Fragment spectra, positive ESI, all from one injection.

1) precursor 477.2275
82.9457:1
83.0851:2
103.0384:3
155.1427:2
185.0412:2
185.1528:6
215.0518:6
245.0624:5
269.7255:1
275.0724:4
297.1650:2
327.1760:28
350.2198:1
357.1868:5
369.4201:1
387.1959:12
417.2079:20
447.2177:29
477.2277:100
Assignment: Ion formula probably C20H38NaO11+. Confidence 0.66. tR 641 s.
Annotated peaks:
  477.2277 C20H38NaO11+ precursor
  447.2177 C19H36NaO10+ loss of CH2O
  417.2079 C18H34NaO9+ loss of C2H4O2
  387.1959 C17H32NaO8+ loss of C3H6O3
  357.1868 C16H30NaO7+
  327.1760 C15H28NaO6+
  297.1650 C14H26NaO5+
  275.0724 C9H16NaO8+
  245.0624 C8H14NaO7+
  215.0518 C7H12NaO6+
  185.1528 C11H21O2+
  185.0412 C6H10NaO5+
  155.1427 C10H19O+
  103.0384 C4H7O3+
  83.0851 C6H11+

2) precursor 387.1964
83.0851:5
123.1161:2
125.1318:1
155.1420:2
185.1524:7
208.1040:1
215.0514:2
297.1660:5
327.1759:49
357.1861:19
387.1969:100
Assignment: Ion formula probably C17H32NaO8+. Confidence 0.70. tR 642 s.
Annotated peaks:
  387.1969 C17H32NaO8+ precursor
  357.1861 C16H30NaO7+ loss of CH2O
  327.1759 C15H28NaO6+ loss of C2H4O2
  297.1660 C14H26NaO5+ loss of C3H6O3
  215.0514 C7H12NaO6+
  185.1524 C11H21O2+
  83.0851 C6H11+

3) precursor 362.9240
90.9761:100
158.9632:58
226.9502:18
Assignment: Likely inorganic or metal-containing ion. Confidence 0.80. tR 643 s.

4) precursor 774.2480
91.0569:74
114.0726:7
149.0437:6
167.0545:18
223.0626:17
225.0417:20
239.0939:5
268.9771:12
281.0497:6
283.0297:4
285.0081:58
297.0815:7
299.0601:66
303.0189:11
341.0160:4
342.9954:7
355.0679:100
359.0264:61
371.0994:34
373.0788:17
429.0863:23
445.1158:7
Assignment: Likely siloxane background ion. Confidence 0.95. tR 647 s.

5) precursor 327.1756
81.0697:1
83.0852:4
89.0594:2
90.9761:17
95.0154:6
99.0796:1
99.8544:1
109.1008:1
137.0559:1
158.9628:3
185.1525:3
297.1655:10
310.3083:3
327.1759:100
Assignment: Ion formula probably C15H28NaO6+. This scan alone may not settle the call. tR 644 s.

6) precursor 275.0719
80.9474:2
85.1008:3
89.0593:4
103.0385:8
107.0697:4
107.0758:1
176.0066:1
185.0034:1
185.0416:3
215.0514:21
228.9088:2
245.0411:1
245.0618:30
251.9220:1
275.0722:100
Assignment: Ion formula probably C9H16NaO8+. Confidence 0.62. tR 647 s.
Structure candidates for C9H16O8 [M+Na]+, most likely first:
  acetyloxymethoxymethoxymethoxymethoxymethyl acetate, CC(=O)OCOCOCOCOCOC(C)=O (0.28)
  none of these (0.72)
Annotated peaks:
  275.0722 C9H16NaO8+ precursor
  245.0618 C8H14NaO7+ loss of CH2O
  215.0514 C7H12NaO6+ loss of C2H4O2
  185.0416 C6H10NaO5+ loss of C3H6O3
  107.0697 C4H11O3+
  103.0385 C4H7O3+
  89.0593 C4H9O2+
  85.1008 C6H13+

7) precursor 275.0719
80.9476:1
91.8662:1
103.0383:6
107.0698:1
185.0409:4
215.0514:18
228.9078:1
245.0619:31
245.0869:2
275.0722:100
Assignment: Ion formula probably C9H16NaO8+. Confidence 0.62. tR 641 s.
Structure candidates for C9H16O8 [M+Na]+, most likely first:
  acetyloxymethoxymethoxymethoxymethoxymethyl acetate, CC(=O)OCOCOCOCOCOC(C)=O (0.28)
  none of these (0.72)
Annotated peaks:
  275.0722 C9H16NaO8+ precursor
  245.0619 C8H14NaO7+ loss of CH2O
  215.0514 C7H12NaO6+ loss of C2H4O2
  185.0409 C6H10NaO5+ loss of C3H6O3
  103.0383 C4H7O3+

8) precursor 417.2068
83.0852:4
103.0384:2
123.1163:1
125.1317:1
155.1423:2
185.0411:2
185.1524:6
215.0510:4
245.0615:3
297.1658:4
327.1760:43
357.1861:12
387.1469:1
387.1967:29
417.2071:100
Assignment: Ion formula probably C18H34NaO9+. This ion alone may not settle the call. Confidence 0.57. tR 643 s.
Annotated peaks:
  417.2071 C18H34NaO9+ precursor
  387.1967 C17H32NaO8+ loss of CH2O
  357.1861 C16H30NaO7+ loss of C2H4O2
  327.1760 C15H28NaO6+ loss of C3H6O3
  297.1658 C14H26NaO5+
  245.0615 C8H14NaO7+
  215.0510 C7H12NaO6+
  185.1524 C11H21O2+
  103.0384 C4H7O3+
  83.0852 C6H11+

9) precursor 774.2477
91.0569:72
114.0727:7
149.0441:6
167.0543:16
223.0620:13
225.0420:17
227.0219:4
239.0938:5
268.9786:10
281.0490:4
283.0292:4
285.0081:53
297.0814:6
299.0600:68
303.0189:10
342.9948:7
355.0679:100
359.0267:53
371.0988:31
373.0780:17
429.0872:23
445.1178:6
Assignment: Likely siloxane background ion. Confidence 0.95. tR 641 s.

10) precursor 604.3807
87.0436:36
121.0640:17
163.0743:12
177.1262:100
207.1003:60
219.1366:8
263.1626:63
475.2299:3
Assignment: Likely Cc1cc(CCC(=O)OCCOCCOCCOC(=O)CCc2cc(C)c(O)c(C(C)(C)C)c2)cc(C(C)(C)C)c1O (C34H50O8, [M+NH4]+). Confidence 0.85. tR 647 s.
Structure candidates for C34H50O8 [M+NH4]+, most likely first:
  Cc1cc(CCC(=O)OCCOCCOCCOC(=O)CCc2cc(C)c(O)c(C(C)(C)C)c2)cc(C(C)(C)C)c1O (0.85)
  none of these (0.15)
Annotated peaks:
  263.1626 C16H23O3+
  219.1366 C14H19O2+
  207.1003 C12H15O3+
  177.1262 C12H17O+
  163.0743 C10H11O2+
  121.0640 C8H9O+
  87.0436 C4H7O2+

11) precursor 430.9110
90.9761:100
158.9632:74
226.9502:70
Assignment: Reads as salt cluster ion (C6H6O12Na7+). Confidence 0.84. tR 646 s.

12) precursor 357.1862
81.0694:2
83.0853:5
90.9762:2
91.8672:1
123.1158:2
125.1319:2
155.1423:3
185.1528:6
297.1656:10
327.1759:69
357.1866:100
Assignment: Ion formula probably C16H30NaO7+. Confidence 0.62. tR 640 s.
Annotated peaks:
  357.1866 C16H30NaO7+ precursor
  327.1759 C15H28NaO6+ loss of CH2O
  297.1656 C14H26NaO5+ loss of C2H4O2
  185.1528 C11H21O2+
  83.0853 C6H11+

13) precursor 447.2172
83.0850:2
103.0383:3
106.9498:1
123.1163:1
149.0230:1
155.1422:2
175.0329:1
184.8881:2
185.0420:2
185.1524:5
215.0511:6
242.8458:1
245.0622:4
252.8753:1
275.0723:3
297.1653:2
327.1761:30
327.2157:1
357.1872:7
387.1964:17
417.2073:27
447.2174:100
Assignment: Ion formula probably C19H36NaO10+. This ion alone may not settle the call. Confidence 0.56. tR 646 s.
Annotated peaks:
  447.2174 C19H36NaO10+ precursor
  417.2073 C18H34NaO9+ loss of CH2O
  387.1964 C17H32NaO8+ loss of C2H4O2
  327.1761 C15H28NaO6+
  297.1653 C14H26NaO5+
  275.0723 C9H16NaO8+
  245.0622 C8H14NaO7+
  215.0511 C7H12NaO6+
  185.1524 C11H21O2+
  155.1422 C10H19O+
  103.0383 C4H7O3+
  83.0850 C6H11+

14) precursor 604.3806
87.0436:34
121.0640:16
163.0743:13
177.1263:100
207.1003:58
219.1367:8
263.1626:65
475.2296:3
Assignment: Likely Cc1cc(CCC(=O)OCCOCCOCCOC(=O)CCc2cc(C)c(O)c(C(C)(C)C)c2)cc(C(C)(C)C)c1O (C34H50O8, [M+NH4]+). Confidence 0.85. tR 641 s.
Structure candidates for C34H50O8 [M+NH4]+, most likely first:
  Cc1cc(CCC(=O)OCCOCCOCCOC(=O)CCc2cc(C)c(O)c(C(C)(C)C)c2)cc(C(C)(C)C)c1O (0.85)
  none of these (0.15)
Annotated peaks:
  263.1626 C16H23O3+
  219.1367 C14H19O2+
  207.1003 C12H15O3+
  177.1263 C12H17O+
  163.0743 C10H11O2+
  121.0640 C8H9O+
  87.0436 C4H7O2+

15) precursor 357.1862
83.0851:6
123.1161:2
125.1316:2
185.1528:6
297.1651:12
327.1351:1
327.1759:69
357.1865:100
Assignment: Ion formula probably C16H30NaO7+. Confidence 0.62. tR 646 s.
Annotated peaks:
  357.1865 C16H30NaO7+ precursor
  327.1759 C15H28NaO6+ loss of CH2O
  297.1651 C14H26NaO5+ loss of C2H4O2
  185.1528 C11H21O2+
  83.0851 C6H11+

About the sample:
Acquired on: Q Exactive
Run details: run type: blank
Title: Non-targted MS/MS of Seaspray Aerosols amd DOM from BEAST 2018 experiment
Keywords: DOM, Seaspray, Aerosol
